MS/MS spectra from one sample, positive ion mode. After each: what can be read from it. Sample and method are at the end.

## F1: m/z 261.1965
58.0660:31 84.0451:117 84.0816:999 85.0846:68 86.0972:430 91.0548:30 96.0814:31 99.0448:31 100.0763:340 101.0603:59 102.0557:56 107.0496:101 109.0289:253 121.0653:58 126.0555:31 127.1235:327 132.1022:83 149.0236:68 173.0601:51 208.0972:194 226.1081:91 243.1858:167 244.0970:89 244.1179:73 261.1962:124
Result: C16H25N2O+; most likely C16H24N2O as [M+H]+. No structure assigned. RT = 4.8 min.
Assigned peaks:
- 261.1962: C16H25N2O+ precursor
- 127.1235: C7H15N2+
- 121.0653: C8H9O+
- 107.0496: C7H7O+
- 100.0763: C5H10NO+
- 86.0972: C5H12N+
- 84.0816: C5H10N+
- 84.0451: C4H6NO+

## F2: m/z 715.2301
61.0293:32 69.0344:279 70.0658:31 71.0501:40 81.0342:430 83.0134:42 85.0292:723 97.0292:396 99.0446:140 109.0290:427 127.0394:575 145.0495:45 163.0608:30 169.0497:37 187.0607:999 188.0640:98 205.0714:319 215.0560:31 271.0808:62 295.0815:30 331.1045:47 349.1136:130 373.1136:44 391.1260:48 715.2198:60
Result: Ion formula probably C28H43O21+. RT = 4.8 min.
Assigned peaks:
- 391.1260: C16H23O11+
- 349.1136: C14H21O10+
- 331.1045: C14H19O9+
- 205.0714: C8H13O6+
- 187.0607: C8H11O5+
- 145.0495: C6H9O4+
- 127.0394: C6H7O3+
- 109.0290: C6H5O2+
- 99.0446: C5H7O2+
- 97.0292: C5H5O2+
- 85.0292: C4H5O2+
- 83.0134: C4H3O2+
- 81.0342: C5H5O+
- 69.0344: C4H5O+

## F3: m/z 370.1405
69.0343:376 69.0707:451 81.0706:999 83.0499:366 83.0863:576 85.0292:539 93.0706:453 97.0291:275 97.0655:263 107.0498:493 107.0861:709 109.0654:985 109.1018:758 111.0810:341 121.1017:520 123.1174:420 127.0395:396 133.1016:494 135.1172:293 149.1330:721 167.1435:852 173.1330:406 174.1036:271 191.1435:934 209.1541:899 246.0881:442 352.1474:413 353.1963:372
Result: Tentative formulas, best first: C19H20N3O5+, score 0.80. If right, neutral C19H19N3O5, [M+H]+. Assuming C19H20N3O5+: assigned ions: 246.0881 C12H12N3O3+, 174.1036 C10H12N3+, 173.1330 C13H17+, 135.1172 C10H15+, 133.1016 C10H13+, 127.0395 C6H7O3+, 123.1174 C9H15+, 121.1017 C9H13+, 111.0810 C7H11O+, 109.1018 C8H13+, 109.0654 C7H9O+, 107.0861 C8H11+, 107.0498 C7H7O+, 97.0655 C6H9O+, 97.0291 C5H5O2+, 93.0706 C7H9+, 85.0292 C4H5O2+, 83.0863 C6H11+, 83.0499 C5H7O+, 81.0706 C6H9+, 69.0707 C5H9+, 69.0343 C4H5O+. RT = 4.6 min

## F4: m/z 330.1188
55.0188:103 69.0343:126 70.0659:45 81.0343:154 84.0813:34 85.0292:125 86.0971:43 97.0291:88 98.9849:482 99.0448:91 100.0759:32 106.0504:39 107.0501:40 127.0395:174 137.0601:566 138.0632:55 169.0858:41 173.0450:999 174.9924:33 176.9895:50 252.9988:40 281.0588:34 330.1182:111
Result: Ion formula probably C14H20NO8+. Another ion of the same compound would help confirm this. RT = 5.1 min.
Assigned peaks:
- 330.1182: C14H20NO8+ precursor
- 173.0450: C7H9O5+
- 169.0858: C9H13O3+
- 137.0601: C8H9O2+
- 127.0395: C6H7O3+
- 99.0448: C5H7O2+
- 97.0291: C5H5O2+
- 86.0971: C5H12N+
- 85.0292: C4H5O2+
- 81.0343: C5H5O+
- 70.0659: C4H8N+
- 69.0343: C4H5O+
- 55.0188: C3H3O+

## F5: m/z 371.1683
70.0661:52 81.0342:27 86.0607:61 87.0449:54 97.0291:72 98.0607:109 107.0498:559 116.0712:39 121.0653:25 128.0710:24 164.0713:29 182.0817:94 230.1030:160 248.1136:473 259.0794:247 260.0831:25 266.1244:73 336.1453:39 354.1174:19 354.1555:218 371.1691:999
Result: By mass alone: 116.0712 C5H10NO2+, 107.0498 C7H7O+, 98.0607 C5H8NO+, 97.0291 C5H5O2+, 87.0449 C4H7O2+, 86.0607 C4H8NO+. RT = 4.9 min

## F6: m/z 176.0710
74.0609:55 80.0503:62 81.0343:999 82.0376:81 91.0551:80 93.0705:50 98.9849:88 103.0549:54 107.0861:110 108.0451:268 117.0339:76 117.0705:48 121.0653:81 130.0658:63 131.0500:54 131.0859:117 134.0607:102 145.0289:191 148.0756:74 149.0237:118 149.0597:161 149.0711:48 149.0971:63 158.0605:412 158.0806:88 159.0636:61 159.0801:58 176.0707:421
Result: C10H10NO2+; most likely C10H9NO2 as [M+H]+. No structure assigned. RT = 5.1 min.
Assigned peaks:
- 176.0707: C10H10NO2+ precursor
- 158.0605: C10H8NO+ (loss of H2O)
- 149.0597: C9H9O2+ (loss of HCN)
- 148.0756: C9H10NO+ (loss of CO)
- 145.0289: C9H5O2+ (loss of CH5N)
- 134.0607: C8H8NO+ (loss of C2H2O)
- 131.0500: C9H7O+ (loss of CH3NO)
- 130.0658: C9H8N+ (loss of CH2O2)
- 121.0653: C8H9O+ (loss of C2HNO)
- 117.0705: C9H9+ (loss of CHNO2)
- 117.0339: C8H5O+ (loss of C2H5NO)
- 108.0451: C6H6NO+ (loss of C4H4O)
- 103.0549: C8H7+ (loss of C2H3NO2)
- 93.0705: C7H9+ (loss of C3HNO2)
- 91.0551: C7H7+ (loss of C3H3NO2)
- 81.0343: C5H5O+ (loss of C5H5NO)
- 80.0503: C5H6N+ (loss of C5H4O2)
Structure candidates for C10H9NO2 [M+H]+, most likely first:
- O=Cc1cccn1Cc1ccco1: 13%
- none of these: 87%

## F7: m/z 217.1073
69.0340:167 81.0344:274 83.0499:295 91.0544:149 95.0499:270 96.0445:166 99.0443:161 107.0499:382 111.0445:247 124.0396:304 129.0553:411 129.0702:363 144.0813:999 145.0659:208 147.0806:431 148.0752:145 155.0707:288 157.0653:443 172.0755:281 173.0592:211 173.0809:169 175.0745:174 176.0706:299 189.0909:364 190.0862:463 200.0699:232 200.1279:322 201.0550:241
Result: By mass alone: 155.0707 C8H11O3+, 144.0813 C10H10N+, 129.0553 C6H9O3+, 111.0445 C6H7O2+, 99.0443 C5H7O2+, 96.0445 C5H6NO+, 95.0499 C6H7O+, 83.0499 C5H7O+, 81.0344 C5H5O+, 69.0340 C4H5O+. RT = 4.8 min

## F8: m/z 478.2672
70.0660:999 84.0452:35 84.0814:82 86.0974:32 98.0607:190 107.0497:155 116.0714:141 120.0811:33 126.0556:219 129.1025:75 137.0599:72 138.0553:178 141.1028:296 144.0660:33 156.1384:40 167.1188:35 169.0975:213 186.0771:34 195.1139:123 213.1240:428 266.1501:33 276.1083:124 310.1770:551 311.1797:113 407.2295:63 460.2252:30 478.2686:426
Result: [M+H]+ of C23H35N5O6; a weak lead is CC(N)C(=O)N1CCCC1C(=O)N1CCCC1C(=O)N1CCCC1C(=O)N1CCCC1C(=O)O or something close to it. RT = 4.8 min.
Assigned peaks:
- 478.2686: C23H36N5O6+ precursor
- 310.1770: C15H24N3O4+
- 276.1083: C9H16N4O6+•
- 213.1240: C10H17N2O3+
- 195.1139: C10H15N2O2+
- 169.0975: C8H13N2O2+
- 156.1384: C9H18NO+
- 141.1028: C7H13N2O+
- 138.0553: C7H8NO2+
- 137.0599: C8H9O2+
- 129.1025: C6H13N2O+
- 126.0556: C6H8NO2+
- 116.0714: C5H10NO2+
- 107.0497: C7H7O+
- 98.0607: C5H8NO+
- 84.0814: C5H10N+
- 70.0660: C4H8N+
Structure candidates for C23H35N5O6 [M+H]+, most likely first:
- CC(N)C(=O)N1CCCC1C(=O)N1CCCC1C(=O)N1CCCC1C(=O)N1CCCC1C(=O)O: 42%
- none of these: 58%

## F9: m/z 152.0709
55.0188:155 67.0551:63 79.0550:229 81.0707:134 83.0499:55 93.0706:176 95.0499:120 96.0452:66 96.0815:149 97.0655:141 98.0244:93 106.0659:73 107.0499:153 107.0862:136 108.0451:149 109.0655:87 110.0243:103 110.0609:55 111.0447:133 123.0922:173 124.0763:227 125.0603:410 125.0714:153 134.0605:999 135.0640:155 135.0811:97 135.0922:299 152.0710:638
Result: Composition C8H10NO2+; not identified further. A better scan would help confirm this. RT = 5.1 min.
Assigned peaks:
- 152.0710: C8H10NO2+ precursor
- 134.0605: C8H8NO+ (loss of H2O)
- 125.0603: C7H9O2+ (loss of HCN)
- 124.0763: C7H10NO+ (loss of CO)
- 111.0447: C6H7O2+ (loss of C2H3N)
- 110.0609: C6H8NO+ (loss of C2H2O)
- 110.0243: C5H4NO2+ (loss of C3H6)
- 109.0655: C7H9O+ (loss of HNCO)
- 108.0451: C6H6NO+ (loss of C2H4O)
- 107.0499: C7H7O+ (loss of CH3NO)
- 106.0659: C7H8N+ (loss of CH2O2)
- 98.0244: C4H4NO2+ (loss of C4H6)
- 97.0655: C6H9O+ (loss of C2HNO)
- 96.0815: C6H10N+ (loss of C2O2)
- 96.0452: C5H6NO+ (loss of C3H4O)
- 95.0499: C6H7O+ (loss of C2H3NO)
- 93.0706: C7H9+ (loss of CHNO2)
- 83.0499: C5H7O+ (loss of C3H3NO)
- 81.0707: C6H9+ (loss of C2HNO2)
- 79.0550: C6H7+ (loss of C2H3NO2)
- 67.0551: C5H7+ (loss of C3H3NO2)
- 55.0188: C3H3O+ (loss of C5H7NO)

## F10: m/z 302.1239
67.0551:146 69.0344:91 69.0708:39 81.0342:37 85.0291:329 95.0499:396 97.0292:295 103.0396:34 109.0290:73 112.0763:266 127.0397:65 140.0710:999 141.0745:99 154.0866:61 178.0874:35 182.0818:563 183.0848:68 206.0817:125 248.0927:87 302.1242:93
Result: C13H20NO7+; most likely C13H19NO7 as [M+H]+. No structure assigned. RT = 4.8 min.
Assigned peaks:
- 302.1242: C13H20NO7+ precursor
- 248.0927: C13H14NO4+ (loss of 3 H2O)
- 206.0817: C11H12NO3+ (loss of C2H8O4)
- 182.0818: C9H12NO3+
- 154.0866: C8H12NO2+
- 140.0710: C7H10NO2+
- 127.0397: C6H7O3+
- 112.0763: C6H10NO+
- 109.0290: C6H5O2+
- 97.0292: C5H5O2+
- 95.0499: C6H7O+
- 85.0291: C4H5O2+
- 69.0344: C4H5O+
- 67.0551: C5H7+
Structure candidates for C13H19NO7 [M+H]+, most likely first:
- CCC1=C(C)C(=O)N(C2OC(CO)C(O)C(O)C2O)C1=O: 35%
- none of these: 65%

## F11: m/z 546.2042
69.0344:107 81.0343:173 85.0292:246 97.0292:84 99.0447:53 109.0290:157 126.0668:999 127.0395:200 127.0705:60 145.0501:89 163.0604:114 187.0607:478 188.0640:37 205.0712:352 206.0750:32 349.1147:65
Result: C20H36NO16+; most likely C20H32O16 as [M+NH4]+. No structure assigned. RT = 4.8 min.
Assigned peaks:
- 349.1147: C14H21O10+
- 205.0712: C8H13O6+
- 187.0607: C8H11O5+
- 163.0604: C6H11O5+
- 145.0501: C6H9O4+
- 127.0395: C6H7O3+
- 109.0290: C6H5O2+
- 99.0447: C5H7O2+
- 97.0292: C5H5O2+
- 85.0292: C4H5O2+
- 81.0343: C5H5O+
- 69.0344: C4H5O+

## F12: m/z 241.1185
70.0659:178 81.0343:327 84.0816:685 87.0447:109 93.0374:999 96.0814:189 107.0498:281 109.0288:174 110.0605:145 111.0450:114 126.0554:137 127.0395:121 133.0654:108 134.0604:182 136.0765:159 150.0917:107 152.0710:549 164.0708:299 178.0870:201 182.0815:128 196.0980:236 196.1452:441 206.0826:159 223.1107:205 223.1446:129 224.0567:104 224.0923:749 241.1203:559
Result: Ion formula probably C11H17N2O4+. RT = 4.7 min.
Assigned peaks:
- 241.1203: C11H17N2O4+ precursor
- 224.0923: C11H14NO4+ (loss of NH3)
- 206.0826: C11H12NO3+ (loss of H2O + NH3)
- 196.0980: C10H14NO3+ (loss of CH3NO)
- 182.0815: C9H12NO3+ (loss of C2H5NO)
- 178.0870: C10H12NO2+ (loss of CH5NO2)
- 164.0708: C9H10NO2+ (loss of C2H7NO2)
- 152.0710: C8H10NO2+ (loss of C3H7NO2)
- 150.0917: C9H12NO+ (loss of C2H5NO3)
- 136.0765: C8H10NO+
- 134.0604: C8H8NO+
- 133.0654: C9H9O+
- 127.0395: C6H7O3+
- 126.0554: C6H8NO2+
- 111.0450: C6H7O2+
- 110.0605: C6H8NO+
- 109.0288: C6H5O2+
- 107.0498: C7H7O+
- 96.0814: C6H10N+
- 87.0447: C4H7O2+
- 84.0816: C5H10N+
- 81.0343: C5H5O+
- 70.0659: C4H8N+

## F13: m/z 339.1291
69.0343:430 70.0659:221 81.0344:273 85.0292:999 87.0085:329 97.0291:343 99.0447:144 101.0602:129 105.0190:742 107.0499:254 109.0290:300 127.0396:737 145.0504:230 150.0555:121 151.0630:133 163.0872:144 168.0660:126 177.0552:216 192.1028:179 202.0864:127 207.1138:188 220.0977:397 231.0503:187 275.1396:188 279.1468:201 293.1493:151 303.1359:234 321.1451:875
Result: By mass alone: 168.0660 C8H10NO3+, 150.0555 C8H8NO2+, 145.0504 C6H9O4+, 127.0396 C6H7O3+, 109.0290 C6H5O2+, 107.0499 C7H7O+, 105.0190 C3H5O4+, 101.0602 C5H9O2+, 99.0447 C5H7O2+, 97.0291 C5H5O2+, 87.0085 C3H3O3+, 85.0292 C4H5O2+, 81.0344 C5H5O+, 70.0659 C4H8N+, 69.0343 C4H5O+. Commonly read as 70.0659 (proline immonium), though other structures fit. RT = 4.6 min

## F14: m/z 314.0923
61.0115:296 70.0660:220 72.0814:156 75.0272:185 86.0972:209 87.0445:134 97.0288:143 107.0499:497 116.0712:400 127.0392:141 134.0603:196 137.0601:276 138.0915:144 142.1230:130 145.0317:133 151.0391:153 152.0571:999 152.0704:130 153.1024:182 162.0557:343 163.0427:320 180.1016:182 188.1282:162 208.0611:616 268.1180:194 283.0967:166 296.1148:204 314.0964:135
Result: C11H16N5O4S+; most likely C11H15N5O4S as [M+H]+. No structure assigned. RT = 5.3 min.
Assigned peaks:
- 314.0964: C11H16N5O4S+ precursor
- 268.1180: C11H16N4O4+•
- 180.1016: C8H12N4O+•
- 163.0427: C6H11O3S+
- 162.0557: C9H8NO2+
- 153.1024: C8H13N2O+
- 152.0704: C6H8N4O+•
- 152.0571: C5H6N5O+
- 151.0391: C8H7O3+
- 145.0317: C6H9O2S+
- 142.1230: C8H16NO+
- 138.0915: C8H12NO+
- 137.0601: C8H9O2+
- 134.0603: C8H8NO+
- 127.0392: C6H7O3+
- 116.0712: C5H10NO2+
- 107.0499: C7H7O+
- 97.0288: C5H5O2+
- 87.0445: C4H7O2+
- 86.0972: C5H12N+
- 75.0272: C3H7S+
- 72.0814: C4H10N+
- 70.0660: C4H8N+
- 61.0115: C2H5S+
Structure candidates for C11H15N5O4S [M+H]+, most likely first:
- CSCC1OC(n2cnc3c(=O)[nH]c(N)nc32)C(O)C1O: 11%
- none of these: 89%

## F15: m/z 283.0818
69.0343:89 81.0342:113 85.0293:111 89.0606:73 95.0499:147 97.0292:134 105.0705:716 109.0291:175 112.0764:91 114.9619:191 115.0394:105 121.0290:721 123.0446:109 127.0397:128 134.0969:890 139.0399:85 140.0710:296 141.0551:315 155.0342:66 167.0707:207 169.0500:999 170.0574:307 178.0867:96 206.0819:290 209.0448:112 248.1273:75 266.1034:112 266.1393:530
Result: C13H15O7+; most likely C13H14O7 as [M+H]+. No structure assigned. RT = 4.8 min.
Assigned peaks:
- 209.0448: C10H9O5+ (loss of C3H6O2)
- 170.0574: C8H10O4+•
- 169.0500: C8H9O4+
- 167.0707: C9H11O3+
- 155.0342: C7H7O4+
- 141.0551: C7H9O3+
- 139.0399: C7H7O3+
- 127.0397: C6H7O3+
- 123.0446: C7H7O2+
- 121.0290: C7H5O2+
- 115.0394: C5H7O3+
- 109.0291: C6H5O2+
- 105.0705: C8H9+
- 97.0292: C5H5O2+
- 95.0499: C6H7O+
- 89.0606: C4H9O2+
- 85.0293: C4H5O2+
- 81.0342: C5H5O+
- 69.0343: C4H5O+

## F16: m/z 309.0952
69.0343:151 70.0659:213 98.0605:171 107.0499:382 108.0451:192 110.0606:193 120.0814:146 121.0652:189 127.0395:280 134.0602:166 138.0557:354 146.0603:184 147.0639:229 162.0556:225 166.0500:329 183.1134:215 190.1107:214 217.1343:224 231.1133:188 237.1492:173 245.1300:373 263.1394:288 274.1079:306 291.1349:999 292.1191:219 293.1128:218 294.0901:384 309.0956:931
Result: By mass alone: 138.0557 C7H8NO2+, 127.0395 C6H7O3+, 121.0652 C8H9O+, 120.0814 C8H10N+, 110.0606 C6H8NO+, 108.0451 C6H6NO+, 107.0499 C7H7O+, 98.0605 C5H8NO+, 70.0659 C4H8N+, 69.0343 C4H5O+. Commonly read as 70.0659 (proline immonium), though other structures fit. RT = 4.6 min

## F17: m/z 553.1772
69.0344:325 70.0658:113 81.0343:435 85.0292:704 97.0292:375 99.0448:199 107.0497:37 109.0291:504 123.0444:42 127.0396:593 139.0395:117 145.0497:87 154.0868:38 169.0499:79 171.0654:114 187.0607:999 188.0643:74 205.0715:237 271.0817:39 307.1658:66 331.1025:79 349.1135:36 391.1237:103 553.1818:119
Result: By mass alone: 139.0395 C7H7O3+, 127.0396 C6H7O3+, 109.0291 C6H5O2+, 99.0448 C5H7O2+, 97.0292 C5H5O2+, 85.0292 C4H5O2+, 81.0343 C5H5O+, 70.0658 C4H8N+. RT = 5.2 min

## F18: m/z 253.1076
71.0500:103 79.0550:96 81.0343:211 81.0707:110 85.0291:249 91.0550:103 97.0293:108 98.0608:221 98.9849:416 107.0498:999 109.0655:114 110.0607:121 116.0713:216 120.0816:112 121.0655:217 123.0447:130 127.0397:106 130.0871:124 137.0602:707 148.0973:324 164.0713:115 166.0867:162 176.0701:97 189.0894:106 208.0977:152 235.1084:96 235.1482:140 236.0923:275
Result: Mass differences fit C5H8O4 to 121.0655, C6H10O4 to 107.0498, C6H10O5 to 91.0550. By mass alone: 148.0973 C6H14NO3+, 130.0871 C6H12NO2+, 127.0397 C6H7O3+, 123.0447 C7H7O2+, 121.0655 C8H9O+, 120.0816 C8H10N+, 116.0713 C5H10NO2+, 110.0607 C6H8NO+, 109.0655 C7H9O+, 107.0498 C7H7O+, 98.0608 C5H8NO+, 97.0293 C5H5O2+, 91.0550 C7H7+, 85.0291 C4H5O2+, 81.0707 C6H9+, 81.0343 C5H5O+, 79.0550 C6H7+. RT = 4.7 min

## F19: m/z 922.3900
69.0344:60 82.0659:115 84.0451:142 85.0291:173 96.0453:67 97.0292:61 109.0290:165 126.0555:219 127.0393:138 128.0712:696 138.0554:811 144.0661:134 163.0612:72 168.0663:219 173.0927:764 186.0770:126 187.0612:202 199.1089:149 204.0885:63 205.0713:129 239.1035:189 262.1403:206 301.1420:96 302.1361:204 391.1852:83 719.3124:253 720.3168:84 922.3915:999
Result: [M+H]+ of C37H59N7O20; probably (NAG)(anNAM)-AemA, CC(=O)NC1C(OC2C3COC(O3)C(NC(C)=O)C2OC(C)C(=O)NC(C)C(=O)NC(CCC(=O)NC(CCCC(N)C(=O)O)C(=O)NC(C)C(=O)O)C(=O)O)OC(CO)C(O)C1O or a near isomer. RT = 5.0 min.
Assigned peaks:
- 922.3915: C37H60N7O20+ precursor
- 391.1852: C15H27N4O8+
- 302.1361: C12H20N3O6+
- 262.1403: C10H20N3O5+
- 239.1035: C11H15N2O4+
- 205.0713: C8H13O6+
- 199.1089: C9H15N2O3+
- 187.0612: C8H11O5+
- 186.0770: C8H12NO4+
- 173.0927: C7H13N2O3+
- 168.0663: C8H10NO3+
- 163.0612: C6H11O5+
- 144.0661: C6H10NO3+
- 138.0554: C7H8NO2+
- 128.0712: C6H10NO2+
- 127.0393: C6H7O3+
- 126.0555: C6H8NO2+
- 109.0290: C6H5O2+
- 97.0292: C5H5O2+
- 96.0453: C5H6NO+
- 85.0291: C4H5O2+
- 84.0451: C4H6NO+
- 82.0659: C5H8N+
- 69.0344: C4H5O+
Structure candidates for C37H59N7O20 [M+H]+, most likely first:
- (NAG)(anNAM)-AemA, CC(=O)NC1C(OC2C3COC(O3)C(NC(C)=O)C2OC(C)C(=O)NC(C)C(=O)NC(CCC(=O)NC(CCCC(N)C(=O)O)C(=O)NC(C)C(=O)O)C(=O)O)OC(CO)C(O)C1O: 23%
- CC(=O)NC1C(OC2C3COC(O3)C(NC(C)=O)C2OC(C)C(=O)NC(C)C(=O)NC(CCC(=O)O)C(=O)NC(CCCC(N)C(=O)O)C(=O)NC(C)C(=O)O)OC(CO)C(O)C1O: 4%
- none of these: 73%

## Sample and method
Organism: Cyrtopodium glutiniferum
MS platform: Q Exactive Plus
Preparation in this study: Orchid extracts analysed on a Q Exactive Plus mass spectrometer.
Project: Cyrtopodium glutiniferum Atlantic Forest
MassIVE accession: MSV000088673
